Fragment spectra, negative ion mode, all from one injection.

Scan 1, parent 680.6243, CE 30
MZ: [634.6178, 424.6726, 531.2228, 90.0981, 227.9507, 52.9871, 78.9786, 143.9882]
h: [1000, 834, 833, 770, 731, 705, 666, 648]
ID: Reads as inorganic or metal-containing ion. Confidence 0.65. RT 24.7 min.

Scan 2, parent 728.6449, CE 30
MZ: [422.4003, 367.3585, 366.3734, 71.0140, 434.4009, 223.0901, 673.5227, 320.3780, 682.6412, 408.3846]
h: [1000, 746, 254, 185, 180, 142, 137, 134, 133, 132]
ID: Mass differences fit CH2O2 to 682.6412. Low-mass fragments fit 71.0140 C3H3O2-. RT 24.7 min.

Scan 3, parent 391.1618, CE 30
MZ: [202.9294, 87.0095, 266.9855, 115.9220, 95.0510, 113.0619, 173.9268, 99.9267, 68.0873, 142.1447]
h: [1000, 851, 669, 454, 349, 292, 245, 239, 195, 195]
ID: Ion formula probably C17H27O10-. Another ion of the same compound would help confirm this. Some main peaks are unassigned, so the spectrum may be mixed. The spectrum may be mixed. RT 24.7 min.

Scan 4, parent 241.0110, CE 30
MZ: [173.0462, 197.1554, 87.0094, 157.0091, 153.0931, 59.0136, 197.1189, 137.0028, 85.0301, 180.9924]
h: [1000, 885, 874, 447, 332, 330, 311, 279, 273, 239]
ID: Low-mass fragments fit 87.0094 C3H3O3-, 85.0301 C4H5O2-, 59.0136 C2H3O2-. The spectrum may be mixed. RT 24.7 min.

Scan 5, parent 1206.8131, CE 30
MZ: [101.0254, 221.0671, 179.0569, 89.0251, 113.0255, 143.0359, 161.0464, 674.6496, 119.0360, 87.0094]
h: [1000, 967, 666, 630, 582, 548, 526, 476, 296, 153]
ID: Tentatively iGb3Cer d18:1/26:1, CCCCCCCCC=CCCCCCCCCCCCCCCCC(=O)NC(COC1OC(CO)C(OC2OC(CO)C(O)C(OC3OC(CO)C(O)C(O)C3O)C2O)C(O)C1O)C(O)C=CCCCCCCCCCCCCC or a related isomer (C62H115NO18, [M+HCOO]-). Class: Sphingolipids. Confidence 0.52. RT 24.8 min.
Ranked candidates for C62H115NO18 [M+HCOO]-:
- 0.10 CCCCCCCCC=CCCCCCCCCCCCCCCCC(=O)NC(COC1OC(CO)C(OC2OC(CO)C(OC3OC(CO)C(O)C(O)C3O)C(O)C2O)C(O)C1O)C(O)C=CCCCCCCCCCCCCC
- 0.07 CCCCCCCCC=CCCCCCCCC(=O)NC(COC1OC(CO)C(OC2OC(CO)C(OC3OC(CO)C(O)C(O)C3O)C(O)C2O)C(O)C1O)C(O)C=CCCCCCCCCCCCCCCCCCCCCC
- 0.06 iGb3Cer d18:1/26:1, CCCCCCCCC=CCCCCCCCCCCCCCCCC(=O)NC(COC1OC(CO)C(OC2OC(CO)C(O)C(OC3OC(CO)C(O)C(O)C3O)C2O)C(O)C1O)C(O)C=CCCCCCCCCCCCCC
- 0.05 CCCCCCCC=CCCCCCCCC(=O)NC(COC1OC(CO)C(OC2OC(CO)C(OC3OC(CO)C(O)C(O)C3O)C(O)C2O)C(O)C1O)C(O)C=CCCCCCCCCCCCCCCCCCCCCCC
- 0.05 CCCCCCCCCC=CCCCCCCCC(=O)NC(COC1OC(CO)C(OC2OC(CO)C(OC3OC(CO)C(O)C(O)C3O)C(O)C2O)C(O)C1O)C(O)C=CCCCCCCCCCCCCCCCCCCCC
- 0.67 not listed
Peak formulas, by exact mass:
- 87.0094 C3H3O3-
- 89.0251 C3H5O3-
- 101.0254 C4H5O3-
- 113.0255 C5H5O3-
- 119.0360 C4H7O4-
- 143.0359 C6H7O4-
- 161.0464 C6H9O5-
- 179.0569 C6H11O6-
- 221.0671 C8H13O7-

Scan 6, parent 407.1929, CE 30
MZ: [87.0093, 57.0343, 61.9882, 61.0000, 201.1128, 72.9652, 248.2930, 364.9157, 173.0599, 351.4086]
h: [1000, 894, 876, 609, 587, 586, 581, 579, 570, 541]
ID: Ion formula probably C18H31O10-. Some main peaks are unassigned, so the spectrum may be mixed. RT 24.8 min.

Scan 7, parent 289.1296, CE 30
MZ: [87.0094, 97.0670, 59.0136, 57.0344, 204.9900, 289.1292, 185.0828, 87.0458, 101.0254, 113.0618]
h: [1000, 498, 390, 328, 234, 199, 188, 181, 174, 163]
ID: Ion formula probably C13H21O7-. Confidence 0.72. RT 24.8 min.
Peak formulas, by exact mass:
- 57.0344 C3H5O-
- 59.0136 C2H3O2-
- 87.0094 C3H3O3-
- 87.0458 C4H7O2-
- 101.0254 C4H5O3-
- 113.0618 C6H9O2-
- 185.0828 C9H13O4-
- 289.1292 precursor

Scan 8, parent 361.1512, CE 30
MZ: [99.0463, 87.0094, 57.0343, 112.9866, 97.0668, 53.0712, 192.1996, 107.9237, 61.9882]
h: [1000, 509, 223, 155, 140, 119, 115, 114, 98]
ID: Low-mass fragments fit 87.0094 C3H3O3-, 57.0343 C3H5O-. RT 24.8 min.

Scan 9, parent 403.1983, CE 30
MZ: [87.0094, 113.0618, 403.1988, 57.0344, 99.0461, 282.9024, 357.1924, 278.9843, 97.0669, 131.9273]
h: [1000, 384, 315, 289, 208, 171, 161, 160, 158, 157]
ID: Mass differences fit CH2O2 to 357.1924. Low-mass fragments fit 87.0094 C3H3O3-, 57.0344 C3H5O-. RT 24.9 min.

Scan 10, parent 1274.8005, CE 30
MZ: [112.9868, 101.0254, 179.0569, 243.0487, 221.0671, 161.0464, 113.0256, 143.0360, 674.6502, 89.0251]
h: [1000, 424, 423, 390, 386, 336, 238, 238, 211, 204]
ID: Ion formula probably C64H117NNaO22-. Another ion of the same compound would help confirm this. Confidence 0.59. RT 24.9 min.
Peak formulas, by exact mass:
- 89.0251 C3H5O3-
- 101.0254 C4H5O3-
- 113.0256 C6H4NNa-•
- 143.0360 C6H7O4-
- 161.0464 C6H9O5-
- 179.0569 C6H11O6-
- 221.0671 C8H13O7-
- 243.0487 C8H12NaO7-

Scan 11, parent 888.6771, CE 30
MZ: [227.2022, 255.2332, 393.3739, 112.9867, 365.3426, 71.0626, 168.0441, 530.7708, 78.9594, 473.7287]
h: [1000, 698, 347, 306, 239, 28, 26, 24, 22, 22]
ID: Ion formula probably C49H94NO12-. Another ion of the same compound would help confirm this. Confidence 0.66. RT 24.9 min.
Peak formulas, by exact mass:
- 227.2022 C14H27O2-
- 255.2332 C16H31O2-
- 365.3426 C24H45O2-
- 393.3739 C26H49O2-

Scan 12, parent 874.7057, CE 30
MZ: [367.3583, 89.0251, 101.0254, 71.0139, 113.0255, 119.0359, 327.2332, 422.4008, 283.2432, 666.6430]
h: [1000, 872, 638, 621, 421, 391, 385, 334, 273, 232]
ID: Low-mass fragments fit 89.0251 C3H5O3-, 71.0139 C3H3O2-. RT 25.0 min.

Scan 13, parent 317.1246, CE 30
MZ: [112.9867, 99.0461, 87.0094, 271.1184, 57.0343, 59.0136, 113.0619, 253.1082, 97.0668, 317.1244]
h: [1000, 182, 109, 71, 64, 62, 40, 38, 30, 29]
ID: Ion formula probably C14H21O8-. Another ion of the same compound would help confirm this. RT 25.0 min.

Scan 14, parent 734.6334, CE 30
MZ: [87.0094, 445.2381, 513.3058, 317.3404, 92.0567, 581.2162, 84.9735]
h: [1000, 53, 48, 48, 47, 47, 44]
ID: Tentative formulas, best first: C45H84NO6- (43% of fragment height). Low-mass fragments fit 87.0094 C3H3O3-. RT 25.0 min.

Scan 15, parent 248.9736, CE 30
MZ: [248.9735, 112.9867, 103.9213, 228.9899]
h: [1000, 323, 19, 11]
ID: Reads as inorganic or metal-containing ion. Confidence 0.65. RT 25.0 min.

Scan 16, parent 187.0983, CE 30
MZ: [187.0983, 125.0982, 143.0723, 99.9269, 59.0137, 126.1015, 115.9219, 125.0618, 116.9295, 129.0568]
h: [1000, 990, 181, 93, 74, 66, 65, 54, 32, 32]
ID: Ion formula probably C9H15O4-. The call may need more than this one scan. Confidence 0.69. RT 25.0 min.
Peak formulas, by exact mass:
- 59.0137 C2H3O2-
- 125.0618 C7H9O2- (loss of C2H6O2)
- 125.0982 C8H13O- (loss of CH2O3)
- 143.0723 C7H11O3- (loss of C2H4O)
- 187.0983 precursor

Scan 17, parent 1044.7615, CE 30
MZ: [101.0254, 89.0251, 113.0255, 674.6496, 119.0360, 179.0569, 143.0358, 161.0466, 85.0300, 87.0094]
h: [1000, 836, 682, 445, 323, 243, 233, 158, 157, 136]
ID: Low-mass fragments fit 89.0251 C3H5O3-, 87.0094 C3H3O3-, 85.0300 C4H5O2-. RT 25.1 min.

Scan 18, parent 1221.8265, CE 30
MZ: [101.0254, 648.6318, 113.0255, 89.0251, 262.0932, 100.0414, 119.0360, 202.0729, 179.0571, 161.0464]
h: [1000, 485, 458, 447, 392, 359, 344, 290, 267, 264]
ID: Likely formula C62H116N2O18 ([M+HCOO]-, ion C63H117N2O20-). Class: Sphingolipids. Confidence 0.94. RT 25.1 min.
Ranked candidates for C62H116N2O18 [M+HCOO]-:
- 0.16 GA2 d18:1/24:0, CCCCCCCCCCCCCC=CC(O)C(COC1OC(CO)C(OC2OC(CO)C(OC3OC(CO)C(O)C(O)C3NC(C)=O)C(O)C2O)C(O)C1O)NC(=O)CCCCCCCCCCCCCCCCCCCCCCC
- 0.05 GA2 d20:1/22:0, CCCCCCCCCCCCCCCC=CC(O)C(COC1OC(CO)C(OC2OC(CO)C(OC3OC(CO)C(O)C(O)C3NC(C)=O)C(O)C2O)C(O)C1O)NC(=O)CCCCCCCCCCCCCCCCCCCCC
- 0.79 not listed
Peak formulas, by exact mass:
- 89.0251 C3H5O3-
- 100.0414 C4H6NO2-
- 101.0254 C4H5O3-
- 119.0360 C4H7O4-
- 161.0464 C6H9O5-
- 179.0571 C6H11O6-
- 202.0729 C8H12NO5-
- 262.0932 C10H16NO7-

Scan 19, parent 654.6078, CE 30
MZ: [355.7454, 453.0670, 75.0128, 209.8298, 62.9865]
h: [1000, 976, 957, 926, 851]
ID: Ion formula probably C40H80NO5-. This scan alone may not settle the call. Some main peaks are unassigned, so the spectrum may be mixed. RT 25.1 min.

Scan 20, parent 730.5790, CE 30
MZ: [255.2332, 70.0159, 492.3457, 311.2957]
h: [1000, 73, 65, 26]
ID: Likely formula C41H82NO7P ([M-H]-, ion C41H81NO7P-). Class: Glycerophospholipids. Confidence 0.90. RT 25.1 min.
Peak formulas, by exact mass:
- 255.2332 C16H31O2-
- 492.3457 C25H51NO6P-

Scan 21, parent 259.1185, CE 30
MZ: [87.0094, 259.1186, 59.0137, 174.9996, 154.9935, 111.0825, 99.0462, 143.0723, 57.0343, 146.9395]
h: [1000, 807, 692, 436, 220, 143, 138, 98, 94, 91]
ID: Ion formula probably C12H19O6-. Confidence 0.82. The spectrum may be mixed. RT 25.1 min.
Peak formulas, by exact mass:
- 57.0343 C3H5O-
- 59.0137 C2H3O2-
- 87.0094 C3H3O3-
- 99.0462 C5H7O2-
- 111.0825 C7H11O-
- 143.0723 C7H11O3-
- 259.1186 precursor

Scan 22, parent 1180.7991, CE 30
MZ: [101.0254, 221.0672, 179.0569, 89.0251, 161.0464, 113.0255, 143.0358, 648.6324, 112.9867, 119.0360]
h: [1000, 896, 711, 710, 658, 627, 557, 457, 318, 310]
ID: Tentatively CCCCCCCCCCCCCC=CC(O)C(COC1OC(COC2OC(CO)C(OC3OC(CO)C(O)C(O)C3O)C(O)C2O)C(O)C(O)C1O)NC(=O)CCCCCCCCCCCCCCCCCCCCCCC or a related isomer (C60H113NO18, [M+HCOO]-). Class: Sphingolipids. Confidence 0.53. RT 25.1 min.
Ranked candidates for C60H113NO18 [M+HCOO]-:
- 0.07 CCCCCCCCCCCCCC=CC(O)C(COC1OC(CO)C(OC2OC(CO)C(OC3OC(CO)C(O)C(O)C3O)C(O)C2O)C(O)C1O)NC(=O)CCCCCCCCCCCCCCCCCCCCCCC
- 0.06 CCCCCCCCCCCCCC=CC(O)C(COC1OC(CO)C(O)C(OC2OC(CO)C(O)C(O)C2O)C1OC1OC(CO)C(O)C(O)C1O)NC(=O)CCCCCCCCCCCCCCCCCCCCCCC
- 0.05 CCCCCCCCCCCCCC=CC(O)C(COC1OC(COC2OC(CO)C(OC3OC(CO)C(O)C(O)C3O)C(O)C2O)C(O)C(O)C1O)NC(=O)CCCCCCCCCCCCCCCCCCCCCCC
- 0.82 not listed
Peak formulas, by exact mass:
- 89.0251 C3H5O3-
- 101.0254 C4H5O3-
- 113.0255 C5H5O3-
- 119.0360 C4H7O4-
- 143.0358 C6H7O4-
- 161.0464 C6H9O5-
- 179.0569 C6H11O6-
- 221.0672 C8H13O7-

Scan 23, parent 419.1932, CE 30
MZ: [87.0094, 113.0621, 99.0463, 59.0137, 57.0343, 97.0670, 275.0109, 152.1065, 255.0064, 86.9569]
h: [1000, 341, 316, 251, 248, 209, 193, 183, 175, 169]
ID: Ion formula probably C19H31O10-. RT 25.1 min.

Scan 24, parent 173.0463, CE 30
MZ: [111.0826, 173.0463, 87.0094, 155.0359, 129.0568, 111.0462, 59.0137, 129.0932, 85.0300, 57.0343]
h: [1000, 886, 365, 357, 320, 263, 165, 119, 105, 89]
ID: The ion is C7H9O5-. Confidence 0.91. The spectrum may be mixed. RT 25.2 min.
Peak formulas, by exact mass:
- 57.0343 C3H5O-
- 59.0137 C2H3O2-
- 85.0300 C4H5O2- (loss of C3H4O3)
- 87.0094 C3H3O3- (loss of C4H6O2)
- 111.0462 C6H7O2- (loss of CH2O3)
- 129.0568 C6H9O3- (loss of CO2)
- 155.0359 C7H7O4- (loss of H2O)
- 173.0463 precursor

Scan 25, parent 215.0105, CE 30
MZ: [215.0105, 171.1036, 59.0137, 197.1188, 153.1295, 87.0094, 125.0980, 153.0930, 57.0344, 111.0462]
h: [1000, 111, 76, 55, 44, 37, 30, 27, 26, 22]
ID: Low-mass fragments fit 87.0094 C3H3O3-, 59.0137 C2H3O2-, 57.0344 C3H5O-. The spectrum may be mixed. RT 25.2 min.

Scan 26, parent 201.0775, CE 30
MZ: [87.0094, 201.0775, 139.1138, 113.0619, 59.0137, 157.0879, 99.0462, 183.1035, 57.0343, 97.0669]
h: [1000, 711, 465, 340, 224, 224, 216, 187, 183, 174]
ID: Ion formula probably C9H13O5-. Confidence 0.85. RT 25.2 min.
Peak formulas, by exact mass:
- 57.0343 C3H5O-
- 59.0137 C2H3O2-
- 87.0094 C3H3O3-
- 97.0669 C6H9O-
- 99.0462 C5H7O2-
- 113.0619 C6H9O2- (loss of C3H4O3)
- 157.0879 C8H13O3- (loss of CO2)
- 201.0775 precursor

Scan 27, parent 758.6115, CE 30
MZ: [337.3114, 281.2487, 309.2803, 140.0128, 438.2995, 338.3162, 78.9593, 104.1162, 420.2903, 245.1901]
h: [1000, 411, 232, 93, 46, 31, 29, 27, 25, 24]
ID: Probably PE O-38:1, C43H86NO7P, as [M-H]-. Confidence 0.75. RT 25.2 min.
Peak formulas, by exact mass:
- 140.0128 C2H7NO4P-
- 281.2487 C18H33O2-
- 309.2803 C20H37O2-
- 337.3114 C22H41O2-
- 438.2995 C21H45NO6P-

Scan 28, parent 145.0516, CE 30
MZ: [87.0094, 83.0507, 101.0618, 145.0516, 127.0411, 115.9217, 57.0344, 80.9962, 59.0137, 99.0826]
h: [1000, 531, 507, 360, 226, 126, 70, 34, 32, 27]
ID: Ion formula probably C6H9O4-. Confidence 0.90. RT 25.2 min.
Peak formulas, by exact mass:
- 57.0344 C3H5O- (loss of C3H4O3)
- 83.0507 C5H7O- (loss of CH2O3)
- 87.0094 C3H3O3- (loss of C3H6O)
- 101.0618 C5H9O2- (loss of CO2)
- 127.0411 C6H7O3- (loss of H2O)
- 145.0516 precursor

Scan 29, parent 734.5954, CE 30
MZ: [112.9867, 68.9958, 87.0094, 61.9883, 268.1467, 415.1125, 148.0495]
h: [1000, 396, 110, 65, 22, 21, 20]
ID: Ion formula probably C42H81NNaO7-. Another ion of the same compound would help confirm this. Confidence 0.76. RT 25.2 min.
Peak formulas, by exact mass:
- 68.9958 CH2NaO2-
- 87.0094 C3H3O3-
- 112.9867 C2H2NaO4-

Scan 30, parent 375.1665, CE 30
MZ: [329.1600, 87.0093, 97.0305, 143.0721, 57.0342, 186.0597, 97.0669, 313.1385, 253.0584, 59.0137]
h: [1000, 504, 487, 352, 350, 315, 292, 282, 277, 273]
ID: Ion formula probably C17H27O9-. Confidence 0.75. RT 25.2 min.
Peak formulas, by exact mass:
- 57.0342 C3H5O-
- 59.0137 C2H3O2-
- 87.0093 C3H3O3-
- 97.0305 C5H5O2-
- 97.0669 C6H9O-
- 143.0721 C7H11O3-
- 329.1600 C16H25O7- (loss of CH2O2)

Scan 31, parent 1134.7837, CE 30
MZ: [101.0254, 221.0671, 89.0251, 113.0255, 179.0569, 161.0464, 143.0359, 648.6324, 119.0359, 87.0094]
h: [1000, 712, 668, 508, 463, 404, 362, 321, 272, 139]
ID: Tentatively CCCCCCCCCCCCCC=CC(O)C(COC1OC(COC2OC(CO)C(OC3OC(CO)C(O)C(O)C3O)C(O)C2O)C(O)C(O)C1O)NC(=O)CCCCCCCCCCCCCCCCCCCCCCC or a related isomer (C60H113NO18, [M-H]-). Confidence 0.52. RT 25.3 min.
Ranked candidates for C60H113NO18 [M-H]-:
- 0.05 CCCCCCCCCCCCCC=CC(O)C(COC1OC(CO)C(OC2OC(CO)C(OC3OC(CO)C(O)C(O)C3O)C(O)C2O)C(O)C1O)NC(=O)CCCCCCCCCCCCCCCCCCCCCCC
- 0.04 CCCCCCCCCCCCCC=CC(O)C(COC1OC(CO)C(O)C(OC2OC(CO)C(O)C(O)C2O)C1OC1OC(CO)C(O)C(O)C1O)NC(=O)CCCCCCCCCCCCCCCCCCCCCCC
- 0.03 CCCCCCCCCCCCCC=CC(O)C(COC1OC(COC2OC(CO)C(OC3OC(CO)C(O)C(O)C3O)C(O)C2O)C(O)C(O)C1O)NC(=O)CCCCCCCCCCCCCCCCCCCCCCC
- 0.88 not listed
Peak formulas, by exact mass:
- 87.0094 C3H3O3-
- 89.0251 C3H5O3-
- 101.0254 C4H5O3-
- 113.0255 C5H5O3-
- 119.0359 C4H7O4-
- 143.0359 C6H7O4-
- 161.0464 C6H9O5-
- 179.0569 C6H11O6-
- 221.0671 C8H13O7-
- 648.6324 C42H82NO3-

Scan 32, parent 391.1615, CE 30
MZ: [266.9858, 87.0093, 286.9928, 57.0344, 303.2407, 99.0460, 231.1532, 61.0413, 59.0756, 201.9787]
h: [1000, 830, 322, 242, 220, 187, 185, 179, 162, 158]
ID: Low-mass fragments fit 87.0093 C3H3O3-, 57.0344 C3H5O-. RT 25.3 min.

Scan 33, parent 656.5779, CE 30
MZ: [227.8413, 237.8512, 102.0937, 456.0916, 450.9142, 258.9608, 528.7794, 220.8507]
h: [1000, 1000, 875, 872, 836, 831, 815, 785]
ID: Reads as inorganic or metal-containing ion. Confidence 0.65. RT 25.3 min.

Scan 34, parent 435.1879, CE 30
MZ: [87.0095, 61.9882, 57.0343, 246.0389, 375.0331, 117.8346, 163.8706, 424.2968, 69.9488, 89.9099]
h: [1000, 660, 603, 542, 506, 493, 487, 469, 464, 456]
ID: Ion formula probably C19H31O11-. Another ion of the same compound would help confirm this. Some main peaks are unassigned, so the spectrum may be mixed. RT 25.3 min.

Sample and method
Species: Homo sapiens
Instrument: Thermo Q Exactive Orbitrap
Preparation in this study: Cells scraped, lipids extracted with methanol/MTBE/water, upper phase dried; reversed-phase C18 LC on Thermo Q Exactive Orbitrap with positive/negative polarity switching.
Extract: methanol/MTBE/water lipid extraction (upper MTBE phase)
Material: pancreatic cancer cells
Strain: MiaPaCa-2
Sample: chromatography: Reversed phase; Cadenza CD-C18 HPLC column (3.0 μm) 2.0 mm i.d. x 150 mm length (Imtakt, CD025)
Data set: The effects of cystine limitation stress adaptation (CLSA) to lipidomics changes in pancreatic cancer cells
